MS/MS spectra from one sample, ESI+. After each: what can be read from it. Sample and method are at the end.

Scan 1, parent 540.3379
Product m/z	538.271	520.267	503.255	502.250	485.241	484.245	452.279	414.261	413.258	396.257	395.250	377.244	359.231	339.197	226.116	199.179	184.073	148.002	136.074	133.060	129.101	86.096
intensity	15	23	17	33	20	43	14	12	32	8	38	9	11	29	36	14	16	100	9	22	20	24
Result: Low-mass fragments fit 86.096 C5H12N+. Retention 5.0 min.

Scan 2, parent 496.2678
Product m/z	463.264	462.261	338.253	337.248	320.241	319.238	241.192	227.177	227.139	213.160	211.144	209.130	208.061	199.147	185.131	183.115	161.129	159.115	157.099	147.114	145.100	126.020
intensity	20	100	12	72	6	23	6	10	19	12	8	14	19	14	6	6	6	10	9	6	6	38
annotation	-	-	-	C24H33O+	-	C24H31+	C18H25+	C17H23+	-	-	-	C16H17+	-	C15H19+	C14H17+	C14H15+	-	C12H15+	-	-	C11H13+	C2H8NO3S+
Result: Ion formula probably C26H42NO6S+. Estimated probability 0.77. Retention 4.9 min.

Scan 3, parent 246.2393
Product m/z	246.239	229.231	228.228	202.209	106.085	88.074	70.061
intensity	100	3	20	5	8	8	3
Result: The ion is C14H32NO2+. A better scan would help confirm this. Retention 5.1 min.

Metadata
Source given for the study: food metagenome
Acquired on: maXis
Run details: extract: ethanol; method: C18 RP-UHPLC, Bruker maXis Impact Q-TOF, positive mode LC-MS/MS; material: food and beverage
Dataset: Global Foodomics dataset 3500
